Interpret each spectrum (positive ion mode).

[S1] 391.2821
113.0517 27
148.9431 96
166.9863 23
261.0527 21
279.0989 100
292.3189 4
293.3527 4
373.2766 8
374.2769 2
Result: Tentative composition C24H39O4+. This scan alone may not settle the call. Much of the strong signal is not assigned to this ion. It comes off at 59.5 min.

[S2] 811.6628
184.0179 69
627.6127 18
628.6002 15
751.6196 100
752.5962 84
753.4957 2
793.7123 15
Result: Tentatively the lipid SM 42:3;O2 (C47H91N2O6P, [M+H]+). Another ion of the same compound would help confirm this. It comes off at 59.7 min.
Annotated peaks: 752.5962 C44H83NO6P+ (loss of C3H9N); 751.6196 C45H86NO5P+•; 628.6002 C42H78NO2+ (loss of C5H14NO4P)

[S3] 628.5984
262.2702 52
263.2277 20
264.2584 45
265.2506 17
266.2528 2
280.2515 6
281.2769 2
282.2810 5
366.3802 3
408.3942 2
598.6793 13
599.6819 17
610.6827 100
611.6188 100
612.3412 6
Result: Ion formula C42H78NO2+; adduct and structure open. This scan alone may not settle the call. Much of the strong signal is not assigned to this ion. It comes off at 59.7 min.

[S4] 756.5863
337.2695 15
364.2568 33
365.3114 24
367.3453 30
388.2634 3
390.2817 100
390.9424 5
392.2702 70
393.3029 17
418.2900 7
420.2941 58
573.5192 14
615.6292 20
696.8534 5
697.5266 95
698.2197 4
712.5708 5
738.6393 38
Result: Tentative composition C43H83NO7P+. It comes off at 59.8 min.

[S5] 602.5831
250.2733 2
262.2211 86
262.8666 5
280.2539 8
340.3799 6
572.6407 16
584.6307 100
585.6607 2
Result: Ion formula C40H76NO2+; adduct and structure open. This scan alone may not settle the call. Much of the strong signal is not assigned to this ion. It comes off at 59.9 min.

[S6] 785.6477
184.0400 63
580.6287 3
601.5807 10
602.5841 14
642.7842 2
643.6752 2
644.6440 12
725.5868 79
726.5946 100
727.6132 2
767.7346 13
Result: Tentative composition C45H90N2O6P+. It comes off at 59.9 min.

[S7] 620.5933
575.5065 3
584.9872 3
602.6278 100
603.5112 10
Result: Tentative composition C40H78NO3+. Another ion of the same compound would help confirm this. Much of the strong signal is not assigned to this ion. It comes off at 59.9 min.

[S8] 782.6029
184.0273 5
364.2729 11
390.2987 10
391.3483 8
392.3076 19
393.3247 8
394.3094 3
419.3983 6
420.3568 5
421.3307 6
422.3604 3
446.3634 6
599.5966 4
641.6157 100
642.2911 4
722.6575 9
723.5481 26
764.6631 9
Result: Tentative composition C45H85NO7P+. This scan alone may not settle the call. It comes off at 60.2 min.
Annotated peaks: 446.3634 C28H48NO3+; 421.3307 C26H45O4+; 420.3568 C23H51NO3P+; 390.2987 C24H40NO3+

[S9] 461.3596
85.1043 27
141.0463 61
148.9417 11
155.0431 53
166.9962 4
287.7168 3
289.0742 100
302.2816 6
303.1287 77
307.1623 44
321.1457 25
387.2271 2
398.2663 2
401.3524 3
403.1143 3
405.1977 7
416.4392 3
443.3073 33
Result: Ion formula C29H49O4+; adduct and structure open. This scan alone may not settle the call. Much of the strong signal is not assigned to this ion. It comes off at 60.4 min.

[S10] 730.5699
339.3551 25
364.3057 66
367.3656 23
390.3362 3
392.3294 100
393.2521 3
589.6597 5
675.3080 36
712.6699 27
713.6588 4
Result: Ion formula C41H81NO7P+; adduct and structure open. This scan alone may not settle the call. It comes off at 60.6 min.

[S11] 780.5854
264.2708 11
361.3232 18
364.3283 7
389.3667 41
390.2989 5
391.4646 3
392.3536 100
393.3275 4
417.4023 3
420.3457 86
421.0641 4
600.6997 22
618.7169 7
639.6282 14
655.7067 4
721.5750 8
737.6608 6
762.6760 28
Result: Tentative composition C45H83NO7P+. Likely class: Glycerophospholipids. It comes off at 60.8 min.
Annotated peaks: 420.3457 C26H46NO3+; 390.2989 C24H40NO3+

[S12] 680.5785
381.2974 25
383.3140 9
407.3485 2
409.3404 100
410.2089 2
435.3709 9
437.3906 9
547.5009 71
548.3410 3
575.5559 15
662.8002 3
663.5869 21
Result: Ion formula C41H78NO6+; adduct and structure open. This scan alone may not settle the call. It comes off at 60.9 min.

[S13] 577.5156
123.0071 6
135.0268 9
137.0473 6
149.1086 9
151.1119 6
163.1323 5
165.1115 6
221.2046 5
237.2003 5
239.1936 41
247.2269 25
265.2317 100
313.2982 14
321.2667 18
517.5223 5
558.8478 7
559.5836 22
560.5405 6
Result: Ion formula C37H69O4+; adduct and structure open. This scan alone may not settle the call. Much of the strong signal is not assigned to this ion. It comes off at 61.0 min.

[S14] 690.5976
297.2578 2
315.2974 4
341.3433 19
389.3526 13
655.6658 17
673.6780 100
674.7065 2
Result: Ion formula C43H80NO5+; adduct and structure open. This scan alone may not settle the call. Much of the strong signal is not assigned to this ion. It comes off at 61.1 min.

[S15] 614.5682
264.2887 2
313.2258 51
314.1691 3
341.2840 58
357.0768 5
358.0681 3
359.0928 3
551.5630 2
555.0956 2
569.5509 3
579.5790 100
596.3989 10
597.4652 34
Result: Ion formula C37H76NO5+; adduct and structure open. This scan alone may not settle the call. Much of the strong signal is not assigned to this ion. It comes off at 61.2 min.

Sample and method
Source: Mus musculus
Acquired on: LTQ Orbitrap Velos Pro
Run details: material: lung; method: lipidomics LC-MS/MS positive mode, LTQ Orbitrap Velos Pro; time: 2 days
Title: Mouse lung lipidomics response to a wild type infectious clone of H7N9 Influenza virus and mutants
